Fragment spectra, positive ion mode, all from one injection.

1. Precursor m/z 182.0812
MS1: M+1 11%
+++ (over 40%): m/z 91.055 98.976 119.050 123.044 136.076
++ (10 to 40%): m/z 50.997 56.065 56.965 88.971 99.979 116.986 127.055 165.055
[M+H]+ of C9H11NO3; best candidate, uncertain: Tyrosine, NC(Cc1ccc(O)cc1)C(=O)O. Likely class: Carboxylic acids and derivatives. tR 343 s. Collision energy 35.
Structure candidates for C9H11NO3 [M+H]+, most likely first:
Tyrosine, NC(Cc1ccc(O)cc1)C(=O)O, p=57%
none of these, p=43%
Peak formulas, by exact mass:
91.055 C7H7+ loss of C2H5NO3
119.050 C8H7O+ loss of CH5NO2
123.044 C7H7O2+ loss of C2H5NO
136.076 C8H10NO+ loss of CH2O2
165.055 C9H9O3+ loss of NH3

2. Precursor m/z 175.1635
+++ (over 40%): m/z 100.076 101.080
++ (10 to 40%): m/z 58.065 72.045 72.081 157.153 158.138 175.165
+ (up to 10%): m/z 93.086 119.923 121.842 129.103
Composition C8H20N3O+; not identified further. Likely class: Carboxylic acids and derivatives. What was isolated is the M+1 isotope of that ion. tR 345 s. Collision energy 35.

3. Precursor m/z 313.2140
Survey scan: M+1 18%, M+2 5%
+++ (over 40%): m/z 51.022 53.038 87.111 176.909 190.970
Composition C16H34KO3+; not identified further. Another ion of the same compound would help confirm this. Some main peaks are unassigned, so the spectrum may be mixed. tR 344 s. Collision energy 35.

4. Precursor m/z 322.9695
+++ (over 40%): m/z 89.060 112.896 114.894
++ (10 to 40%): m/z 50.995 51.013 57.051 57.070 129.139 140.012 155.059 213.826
Reads as inorganic or metal-containing ion. The spectrum may be mixed. tR 344 s. Collision energy 35.

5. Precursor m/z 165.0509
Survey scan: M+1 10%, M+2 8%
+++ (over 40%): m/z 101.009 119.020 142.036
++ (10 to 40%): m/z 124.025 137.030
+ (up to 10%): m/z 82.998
Probably not a sample metabolite as such: magnesium adduct ion, MgC6H9N2O2+. tR 345 s. Collision energy 35.

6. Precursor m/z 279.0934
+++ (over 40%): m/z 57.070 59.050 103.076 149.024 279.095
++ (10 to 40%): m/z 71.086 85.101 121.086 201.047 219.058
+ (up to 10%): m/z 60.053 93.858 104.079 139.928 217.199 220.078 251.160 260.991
Best ion formula, uncertain: C18H16OP+. The spectrum may be mixed. tR 344 s. Collision energy 35.

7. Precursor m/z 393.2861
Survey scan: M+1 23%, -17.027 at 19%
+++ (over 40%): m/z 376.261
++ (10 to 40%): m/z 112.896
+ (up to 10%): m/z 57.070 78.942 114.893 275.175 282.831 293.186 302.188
[M+NH4]+ of C21H33N3O3; best candidate, uncertain: CC(C)(C)C(=O)Nc1cc(NC(=O)C(C)(C)C)cc(NC(=O)C(C)(C)C)c1. Likely class: Benzene and substituted derivatives. A better scan would help confirm this. tR 345 s. Collision energy 35.
Structure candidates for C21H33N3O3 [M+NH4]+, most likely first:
CC(C)(C)C(=O)Nc1cc(NC(=O)C(C)(C)C)cc(NC(=O)C(C)(C)C)c1, p=61%
N-[3,5-bis(2-methylbutanoylamino)phenyl]-2-methylbutanamide, CCC(C)C(=O)Nc1cc(NC(=O)C(C)CC)cc(NC(=O)C(C)CC)c1, p=4%
none of these, p=35%
Peak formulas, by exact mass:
57.070 C4H9+
293.186 C16H25N2O3+ loss of C5H12N2
376.261 C21H34N3O3+ loss of NH3

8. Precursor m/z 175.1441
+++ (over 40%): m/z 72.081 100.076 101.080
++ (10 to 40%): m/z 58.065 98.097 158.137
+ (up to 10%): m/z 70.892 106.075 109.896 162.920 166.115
Composition C8H19N2O2+; not identified further. A better scan would help confirm this. The spectrum may be mixed. tR 342 s. Collision energy 35.
Structure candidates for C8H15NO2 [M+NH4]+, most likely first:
2-(Dimethylamino)ethyl methacrylate, C=C(C)C(=O)OCCN(C)C, p=29%
none of these, p=71%
Peak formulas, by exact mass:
58.065 C3H8N+ loss of C5H11NO2
72.081 C4H10N+ loss of C4H9NO2
98.097 C6H12N+ loss of C2H7NO2
100.076 C5H10NO+ loss of C3H9NO

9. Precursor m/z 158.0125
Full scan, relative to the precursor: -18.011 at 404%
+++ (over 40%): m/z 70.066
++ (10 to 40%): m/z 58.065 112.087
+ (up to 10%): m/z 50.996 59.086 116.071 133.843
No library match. No confident formula. tR 342 s. Collision energy 35.

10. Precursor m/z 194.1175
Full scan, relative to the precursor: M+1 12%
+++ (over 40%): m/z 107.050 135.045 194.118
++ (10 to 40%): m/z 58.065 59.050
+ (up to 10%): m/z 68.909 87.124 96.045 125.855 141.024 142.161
Likely formula C11H16NO2 ([M]+, ion C11H16NO2+). tR 341 s. Collision energy 35.
Structure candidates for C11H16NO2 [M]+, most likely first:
(4-carboxyphenyl)methyl-trimethylazanium, C[N+](C)(C)Cc1ccc(C(=O)O)cc1, p=55%
(3-carboxyphenyl)methyl-trimethylazanium, C[N+](C)(C)Cc1cccc(C(=O)O)c1, p=6%
none of these, p=39%
Peak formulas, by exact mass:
58.065 C3H8N+ loss of C8H8O2
59.050 C3H7O+ loss of C8H9NO
96.045 C5H6NO+ loss of C6H10O
107.050 C7H7O+ loss of C4H9NO
135.045 C8H7O2+ loss of C3H9N
194.118 C11H16NO2+ precursor

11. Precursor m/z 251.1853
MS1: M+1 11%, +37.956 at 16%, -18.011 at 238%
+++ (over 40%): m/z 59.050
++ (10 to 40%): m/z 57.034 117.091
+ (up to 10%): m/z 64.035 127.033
[M+H]+ of C12H26O5; a weak lead is Tetrapropylene glycol, CC(O)COC(C)COC(C)COC(C)CO or something close to it. Likely class: Organooxygen compounds. tR 343 s. Collision energy 35.
Structure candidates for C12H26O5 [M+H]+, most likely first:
Tetrapropylene glycol, CC(O)COC(C)COC(C)COC(C)CO, p=38%
CC(O)COCC(C)OC(C)COCC(C)O, p=7%
1-[2-[2-(2-hydroxypropoxy)propoxy]propoxy]propan-2-ol, CC(O)COCC(C)OCC(C)OCC(C)O, p=6%
3-[3-[3-(3-hydroxypropoxy)propoxy]propoxy]propan-1-ol, OCCCOCCCOCCCOCCCO, p=4%
none of these, p=45%
Peak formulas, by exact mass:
57.034 C3H5O+ loss of C9H22O4
59.050 C3H7O+ loss of C9H20O4
117.091 C6H13O2+ loss of C6H14O3

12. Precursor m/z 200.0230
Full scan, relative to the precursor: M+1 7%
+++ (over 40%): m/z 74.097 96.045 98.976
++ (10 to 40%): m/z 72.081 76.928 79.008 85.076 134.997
Reads as inorganic or metal-containing ion. A better scan would help confirm this. tR 342 s. Collision energy 35.

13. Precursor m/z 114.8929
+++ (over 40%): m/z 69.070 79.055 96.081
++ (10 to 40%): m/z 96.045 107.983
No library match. No confident formula. The spectrum may be mixed. tR 343 s. Collision energy 35.

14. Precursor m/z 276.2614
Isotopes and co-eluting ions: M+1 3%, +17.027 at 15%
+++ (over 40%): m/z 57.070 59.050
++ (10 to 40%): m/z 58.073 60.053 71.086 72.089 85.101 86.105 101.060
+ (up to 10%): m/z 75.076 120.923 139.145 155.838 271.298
Likely formula C16H34O3 ([M+H]+, ion C16H35O3+). What was isolated is the M+1 isotope of that ion. tR 345 s. Collision energy 35.

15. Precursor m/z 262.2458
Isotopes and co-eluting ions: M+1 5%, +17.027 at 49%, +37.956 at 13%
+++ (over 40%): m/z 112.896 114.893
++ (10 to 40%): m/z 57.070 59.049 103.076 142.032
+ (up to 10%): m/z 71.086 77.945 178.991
Composition C15H33O3+; not identified further. What was isolated is the M+1 isotope of that ion. tR 345 s. Collision energy 35.

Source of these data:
Species: Vibrio cholerae
MS platform: Thermo Fusion Orbitrap
This injection: strain: N16961 background; method: hilic pos; material: bacterial cells; sample source: Bacterial origin; factor: mutanat
Title: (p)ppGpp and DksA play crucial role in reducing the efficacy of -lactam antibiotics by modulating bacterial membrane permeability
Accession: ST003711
